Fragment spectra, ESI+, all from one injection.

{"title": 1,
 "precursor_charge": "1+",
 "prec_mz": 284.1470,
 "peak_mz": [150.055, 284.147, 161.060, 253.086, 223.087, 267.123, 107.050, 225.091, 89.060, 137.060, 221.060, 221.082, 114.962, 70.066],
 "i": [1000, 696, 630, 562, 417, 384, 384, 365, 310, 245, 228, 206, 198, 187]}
Mass differences fit NH3 to 267.123. By mass alone: 89.060 C4H9O2+, 70.066 C4H8N+. Commonly read as 89.060 (polyethylene glycol unit), 70.066 (proline immonium), though other structures fit. RT 8.1 min.

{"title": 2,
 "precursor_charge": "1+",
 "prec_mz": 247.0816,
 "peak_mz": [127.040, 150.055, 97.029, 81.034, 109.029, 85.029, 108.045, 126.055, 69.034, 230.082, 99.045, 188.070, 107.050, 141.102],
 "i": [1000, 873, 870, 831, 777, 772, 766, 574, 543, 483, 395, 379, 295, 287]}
Mass differences fit C6H10O5 to 85.029. By mass alone: 150.055 C8H8NO2+, 127.040 C6H7O3+, 126.055 C6H8NO2+, 109.029 C6H5O2+, 108.045 C6H6NO+, 107.050 C7H7O+, 99.045 C5H7O2+, 97.029 C5H5O2+, 85.029 C4H5O2+, 81.034 C5H5O+, 69.034 C4H5O+. RT 8.3 min.

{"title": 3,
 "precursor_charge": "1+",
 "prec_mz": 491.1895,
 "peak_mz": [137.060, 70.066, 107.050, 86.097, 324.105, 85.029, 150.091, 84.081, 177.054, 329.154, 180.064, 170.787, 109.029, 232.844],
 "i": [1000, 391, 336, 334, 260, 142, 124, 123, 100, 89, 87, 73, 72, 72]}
By mass alone: 109.029 C6H5O2+, 107.050 C7H7O+, 86.097 C5H12N+, 85.029 C4H5O2+, 84.081 C5H10N+, 70.066 C4H8N+. Commonly read as 86.097 (leucine or isoleucine immonium), 70.066 (proline immonium), though other structures fit. RT 8.3 min.

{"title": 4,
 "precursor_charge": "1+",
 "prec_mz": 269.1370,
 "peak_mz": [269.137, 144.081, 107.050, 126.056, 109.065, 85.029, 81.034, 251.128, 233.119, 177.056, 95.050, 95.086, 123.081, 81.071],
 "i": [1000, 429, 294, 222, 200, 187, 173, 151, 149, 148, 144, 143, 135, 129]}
Mass differences fit H2O to 251.128. By mass alone: 144.081 C10H10N+, 123.081 C8H11O+, 95.086 C7H11+, 85.029 C4H5O2+, 81.071 C6H9+. RT 8.4 min.

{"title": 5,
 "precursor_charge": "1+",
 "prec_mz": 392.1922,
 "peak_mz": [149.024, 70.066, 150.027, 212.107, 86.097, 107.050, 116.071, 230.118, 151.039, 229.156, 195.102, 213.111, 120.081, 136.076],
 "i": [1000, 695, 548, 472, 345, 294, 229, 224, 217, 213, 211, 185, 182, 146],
 "ion": ["C8H5O3+", "", "", "C14H14NO+", "", "C7H7O+", "", "C14H16NO2+", "C8H7O3+", "", "C11H15O3+", "", "", ""]}
Best ion formula, uncertain: C17H30NO9+. The call may need more than this one scan. RT 8.4 min.

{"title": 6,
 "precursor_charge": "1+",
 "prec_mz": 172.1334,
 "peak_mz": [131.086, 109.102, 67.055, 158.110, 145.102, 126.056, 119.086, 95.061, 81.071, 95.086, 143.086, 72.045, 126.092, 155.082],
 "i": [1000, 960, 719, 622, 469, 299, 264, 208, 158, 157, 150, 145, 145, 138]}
Composition C9H18NO2+; not identified further. RT 8.5 min.

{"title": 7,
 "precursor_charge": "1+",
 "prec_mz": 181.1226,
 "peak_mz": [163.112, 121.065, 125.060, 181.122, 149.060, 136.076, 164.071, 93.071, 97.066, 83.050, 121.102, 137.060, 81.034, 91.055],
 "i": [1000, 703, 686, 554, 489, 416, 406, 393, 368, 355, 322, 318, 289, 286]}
Mass differences fit H2O to 163.112, C4H8 to 125.060, C2H4O2 to 121.102. By mass alone: 136.076 C8H10NO+, 125.060 C7H9O2+, 121.102 C9H13+, 121.065 C8H9O+, 97.066 C6H9O+, 93.071 C7H9+, 91.055 C7H7+, 83.050 C5H7O+, 81.034 C5H5O+. Commonly read as 136.076 (tyrosine immonium), 91.055 (benzyl or tropylium), though other structures fit. RT 8.5 min.

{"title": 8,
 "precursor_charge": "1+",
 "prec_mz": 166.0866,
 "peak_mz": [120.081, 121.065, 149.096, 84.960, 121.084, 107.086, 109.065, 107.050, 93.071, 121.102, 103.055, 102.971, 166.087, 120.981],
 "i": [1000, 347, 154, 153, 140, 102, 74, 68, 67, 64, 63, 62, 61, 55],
 "ion": ["C8H10N+", "C8H9O+", "", "", "", "C8H11+", "C7H9O+", "C7H7O+", "C7H9+", "", "C8H7+", "", "precursor", ""]}
Ion C9H12NO2+, likely [M+H]+ of C9H11NO2; structure open. RT 8.9 min.
Possible structures for C9H11NO2 [M+H]+ (probability): Phenylalanine, NC(Cc1ccccc1)C(=O)O (0.21); something else (0.79)

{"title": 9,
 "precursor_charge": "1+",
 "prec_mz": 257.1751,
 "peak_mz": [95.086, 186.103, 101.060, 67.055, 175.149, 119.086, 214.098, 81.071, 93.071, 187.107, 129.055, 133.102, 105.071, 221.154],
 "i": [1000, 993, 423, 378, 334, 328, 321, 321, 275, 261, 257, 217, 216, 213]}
Mass differences fit 2 H2O to 221.154. By mass alone: 129.055 C6H9O3+, 101.060 C5H9O2+, 95.086 C7H11+, 93.071 C7H9+, 81.071 C6H9+. RT 9.1 min.

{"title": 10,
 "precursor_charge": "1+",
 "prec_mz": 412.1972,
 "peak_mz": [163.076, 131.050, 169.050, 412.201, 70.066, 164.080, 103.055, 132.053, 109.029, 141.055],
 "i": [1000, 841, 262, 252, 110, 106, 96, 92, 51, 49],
 "ion": ["C10H11O2+", "C9H7O+", "C8H9O4+", "precursor", "", "", "C8H7+", "", "C6H5O2+", "C7H9O3+"]}
Best ion formula, uncertain: C20H30NO8+. RT 9.2 min.

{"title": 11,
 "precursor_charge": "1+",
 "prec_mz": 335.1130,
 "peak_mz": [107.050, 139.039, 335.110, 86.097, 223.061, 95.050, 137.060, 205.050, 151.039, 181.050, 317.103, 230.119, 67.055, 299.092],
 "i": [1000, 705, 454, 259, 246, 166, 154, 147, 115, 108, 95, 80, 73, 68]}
By mass alone: 151.039 C8H7O3+, 139.039 C7H7O3+, 107.050 C7H7O+, 95.050 C6H7O+, 86.097 C5H12N+. Commonly read as 86.097 (leucine or isoleucine immonium), though other structures fit. RT 9.2 min.

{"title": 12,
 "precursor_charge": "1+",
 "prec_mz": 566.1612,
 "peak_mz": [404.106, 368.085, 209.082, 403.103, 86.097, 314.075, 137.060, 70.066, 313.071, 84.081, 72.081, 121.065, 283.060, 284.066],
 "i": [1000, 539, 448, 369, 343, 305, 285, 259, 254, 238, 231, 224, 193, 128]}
By mass alone: 121.065 C8H9O+, 86.097 C5H12N+, 84.081 C5H10N+, 72.081 C4H10N+, 70.066 C4H8N+. Commonly read as 86.097 (leucine or isoleucine immonium), 84.081 (lysine or pipecolate immonium), 70.066 (proline immonium), though other structures fit. Formula candidates: C23H33N3NaO8S2+ 0.11. RT 9.4 min.

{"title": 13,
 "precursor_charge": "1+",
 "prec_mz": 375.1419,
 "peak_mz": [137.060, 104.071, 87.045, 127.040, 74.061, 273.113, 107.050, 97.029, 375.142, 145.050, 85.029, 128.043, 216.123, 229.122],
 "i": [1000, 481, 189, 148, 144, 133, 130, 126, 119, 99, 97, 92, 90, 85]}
By mass alone: 145.050 C6H9O4+, 127.040 C6H7O3+, 107.050 C7H7O+, 104.071 C4H10NO2+, 97.029 C5H5O2+, 87.045 C4H7O2+, 85.029 C4H5O2+, 74.061 C3H8NO+. RT 9.5 min.

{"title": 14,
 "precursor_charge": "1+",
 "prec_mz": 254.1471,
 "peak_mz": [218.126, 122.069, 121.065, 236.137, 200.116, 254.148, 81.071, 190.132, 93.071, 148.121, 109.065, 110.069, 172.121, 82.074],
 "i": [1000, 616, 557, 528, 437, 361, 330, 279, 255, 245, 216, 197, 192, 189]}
Best ion formula, uncertain: C14H21O4+. The selected precursor is its M+1 isotope peak. RT 9.5 min.

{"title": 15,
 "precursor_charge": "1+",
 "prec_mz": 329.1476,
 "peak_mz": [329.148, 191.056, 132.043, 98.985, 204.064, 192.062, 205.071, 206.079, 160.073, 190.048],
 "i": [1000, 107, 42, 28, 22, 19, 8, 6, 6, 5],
 "ion": ["precursor", "C8H10NNaO3+•", "C6H7NNaO+", "", "C9H11NNaO3+", "", "", "C9H13NNaO3+", "C8H11NNaO+", "C8H9NNaO3+"]}
Best ion formula, uncertain: C16H22N2NaO4+. RT 10.1 min.

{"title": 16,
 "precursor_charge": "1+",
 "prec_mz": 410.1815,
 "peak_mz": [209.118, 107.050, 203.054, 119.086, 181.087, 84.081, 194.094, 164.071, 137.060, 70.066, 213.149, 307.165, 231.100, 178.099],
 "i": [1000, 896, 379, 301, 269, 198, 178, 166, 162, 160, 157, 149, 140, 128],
 "ion": ["C12H17O3+", "C7H7O+", "", "C9H11+", "C10H13O3+", "", "C11H14O3+•", "C9H10NO2+", "C8H9O2+", "", "C12H21O3+", "", "", "C11H14O2+•"]}
Ion C20H28NO8+, likely [M+NH4]+ of C20H24O8; structure open. This scan alone may not settle the call. RT 10.1 min.

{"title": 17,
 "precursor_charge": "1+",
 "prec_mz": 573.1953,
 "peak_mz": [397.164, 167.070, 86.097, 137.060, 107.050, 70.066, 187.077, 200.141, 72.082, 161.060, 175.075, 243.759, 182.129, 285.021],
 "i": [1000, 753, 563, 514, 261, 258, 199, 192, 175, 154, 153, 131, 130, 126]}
Mass differences fit C6H8O6 to 397.164. By mass alone: 107.050 C7H7O+, 86.097 C5H12N+, 70.066 C4H8N+. Commonly read as 86.097 (leucine or isoleucine immonium), 70.066 (proline immonium), though other structures fit. RT 10.3 min.

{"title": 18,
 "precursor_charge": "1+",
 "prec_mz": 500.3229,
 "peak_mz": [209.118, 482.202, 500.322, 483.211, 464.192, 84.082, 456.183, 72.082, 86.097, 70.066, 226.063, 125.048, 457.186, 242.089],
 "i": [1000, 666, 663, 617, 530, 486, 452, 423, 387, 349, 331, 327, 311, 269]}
By mass alone: 86.097 C5H12N+, 84.082 C5H10N+, 72.082 C4H10N+, 70.066 C4H8N+. Commonly read as 86.097 (leucine or isoleucine immonium), 84.082 (lysine or pipecolate immonium), 70.066 (proline immonium), though other structures fit. RT 10.4 min.

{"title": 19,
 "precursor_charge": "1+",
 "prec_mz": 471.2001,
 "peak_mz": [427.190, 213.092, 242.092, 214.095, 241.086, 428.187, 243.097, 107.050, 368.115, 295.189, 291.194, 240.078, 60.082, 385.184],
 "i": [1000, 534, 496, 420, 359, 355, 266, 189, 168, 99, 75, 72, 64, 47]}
By mass alone: 107.050 C7H7O+, 60.082 C3H10N+. RT 10.4 min.

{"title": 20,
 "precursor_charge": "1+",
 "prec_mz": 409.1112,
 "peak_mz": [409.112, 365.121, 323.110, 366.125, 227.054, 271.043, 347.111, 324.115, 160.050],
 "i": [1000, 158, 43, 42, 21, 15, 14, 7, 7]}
Ion C17H22NaO10+, likely [M+Na]+ of C17H22O10; structure open. RT 10.4 min.

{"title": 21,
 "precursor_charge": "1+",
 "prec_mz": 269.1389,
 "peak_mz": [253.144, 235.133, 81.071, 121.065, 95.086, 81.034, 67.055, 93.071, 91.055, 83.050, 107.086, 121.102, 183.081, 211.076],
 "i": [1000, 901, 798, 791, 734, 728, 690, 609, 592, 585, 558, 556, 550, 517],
 "ion": ["", "", "C6H9+", "C8H9O+", "C7H11+", "C5H5O+", "C5H7+", "C7H9+", "C7H7+", "C5H7O+", "C8H11+", "C9H13+", "C13H11O+", ""]}
Ion C14H21O5+, likely [M+H]+ of C14H20O5; structure open. RT 10.5 min.

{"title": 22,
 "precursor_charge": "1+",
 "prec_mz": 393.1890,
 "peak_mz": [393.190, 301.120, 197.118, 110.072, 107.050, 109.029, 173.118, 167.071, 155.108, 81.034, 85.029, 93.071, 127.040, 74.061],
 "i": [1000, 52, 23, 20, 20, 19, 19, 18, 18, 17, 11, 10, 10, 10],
 "ion": ["precursor", "", "C11H17O3+", "", "C7H7O+", "C6H5O2+", "C9H17O3+", "C9H11O3+", "C9H15O2+", "C5H5O+", "C4H5O2+", "C7H9+", "C6H7O3+", ""]}
Best ion formula, uncertain: C19H30NaO7+. Another ion of the same compound would help confirm this. RT 10.7 min.

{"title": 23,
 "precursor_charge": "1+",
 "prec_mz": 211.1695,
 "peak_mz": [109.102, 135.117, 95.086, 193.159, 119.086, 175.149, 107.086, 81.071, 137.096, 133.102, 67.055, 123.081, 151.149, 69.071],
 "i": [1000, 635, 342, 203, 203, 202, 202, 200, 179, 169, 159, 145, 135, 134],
 "ion": ["C8H13+", "C10H15+", "C7H11+", "C13H21O+", "", "C13H19+", "C8H11+", "C6H9+", "C9H13O+", "C10H13+", "C5H7+", "C8H11O+", "C11H19+", "C5H9+"]}
Ion C13H23O2+, likely [M+H]+ of C13H22O2; structure open. RT 10.8 min.

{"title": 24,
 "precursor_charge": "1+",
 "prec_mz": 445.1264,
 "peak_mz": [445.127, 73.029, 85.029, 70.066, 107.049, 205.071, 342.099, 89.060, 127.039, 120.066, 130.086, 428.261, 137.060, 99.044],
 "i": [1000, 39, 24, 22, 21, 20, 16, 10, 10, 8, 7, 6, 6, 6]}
By mass alone: 127.039 C6H7O3+, 120.066 C4H10NO3+, 107.049 C7H7O+, 99.044 C5H7O2+, 89.060 C4H9O2+, 85.029 C4H5O2+, 73.029 C3H5O2+, 70.066 C4H8N+. Commonly read as 89.060 (polyethylene glycol unit), 70.066 (proline immonium), though other structures fit. RT 10.9 min.

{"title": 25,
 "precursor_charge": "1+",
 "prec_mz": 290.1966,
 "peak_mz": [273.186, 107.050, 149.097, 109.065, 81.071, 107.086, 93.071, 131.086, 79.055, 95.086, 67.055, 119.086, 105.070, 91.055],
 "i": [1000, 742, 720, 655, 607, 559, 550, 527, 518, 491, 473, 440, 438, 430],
 "ion": ["", "C7H7O+", "C10H13O+", "C7H9O+", "C6H9+", "C8H11+", "C7H9+", "C10H11+", "C6H7+", "C7H11+", "C5H7+", "C9H11+", "C8H9+", "C7H7+"]}
Best ion formula, uncertain: C14H28NO5+. Another ion of the same compound would help confirm this. RT 11.0 min.

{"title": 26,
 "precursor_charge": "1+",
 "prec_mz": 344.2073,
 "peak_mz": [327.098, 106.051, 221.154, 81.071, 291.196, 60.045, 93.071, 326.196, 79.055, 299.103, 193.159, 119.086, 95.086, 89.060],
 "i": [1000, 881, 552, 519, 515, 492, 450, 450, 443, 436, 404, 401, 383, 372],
 "ion": ["", "C3H8NO3+", "C14H21O2+", "C6H9+", "", "C2H6NO+", "C7H9+", "", "C6H7+", "", "C13H21O+", "C9H11+", "C7H11+", "C4H9O2+"]}
Ion C17H30NO6+, likely [M+H]+ of C17H29NO6; structure open. RT 11.0 min.

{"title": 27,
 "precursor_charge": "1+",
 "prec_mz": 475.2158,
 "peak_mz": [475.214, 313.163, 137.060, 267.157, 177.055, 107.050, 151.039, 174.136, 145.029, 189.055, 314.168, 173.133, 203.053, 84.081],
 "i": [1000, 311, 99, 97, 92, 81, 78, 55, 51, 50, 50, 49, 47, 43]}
Mass differences fit C6H10O5 to 313.163. By mass alone: 174.136 C6H16N5O+, 173.133 C13H17+, 151.039 C8H7O3+, 107.050 C7H7O+, 84.081 C5H10N+. RT 11.1 min.

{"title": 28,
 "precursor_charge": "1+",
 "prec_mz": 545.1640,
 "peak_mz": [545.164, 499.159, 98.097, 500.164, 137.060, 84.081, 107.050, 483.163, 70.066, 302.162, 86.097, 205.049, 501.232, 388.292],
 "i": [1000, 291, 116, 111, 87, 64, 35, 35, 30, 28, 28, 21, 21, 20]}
Mass differences fit CH2O2 to 499.159. By mass alone: 107.050 C7H7O+, 98.097 C6H12N+, 86.097 C5H12N+, 84.081 C5H10N+, 70.066 C4H8N+. Commonly read as 84.081 (lysine or pipecolate immonium), though other structures fit. RT 11.2 min.

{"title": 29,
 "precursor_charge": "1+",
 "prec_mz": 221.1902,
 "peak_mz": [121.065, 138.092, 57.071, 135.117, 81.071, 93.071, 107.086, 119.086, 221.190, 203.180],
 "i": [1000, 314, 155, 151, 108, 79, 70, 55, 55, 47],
 "ion": ["C8H9O+", "", "C4H9+", "C10H15+", "C6H9+", "C7H9+", "C8H11+", "C9H11+", "precursor", "C15H23+"]}
Ion C15H25O+, likely [M+H]+ of C15H24O; structure open. RT 11.5 min.

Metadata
Organism: Cyrtopodium glutiniferum
Instrument: Q Exactive Plus
Study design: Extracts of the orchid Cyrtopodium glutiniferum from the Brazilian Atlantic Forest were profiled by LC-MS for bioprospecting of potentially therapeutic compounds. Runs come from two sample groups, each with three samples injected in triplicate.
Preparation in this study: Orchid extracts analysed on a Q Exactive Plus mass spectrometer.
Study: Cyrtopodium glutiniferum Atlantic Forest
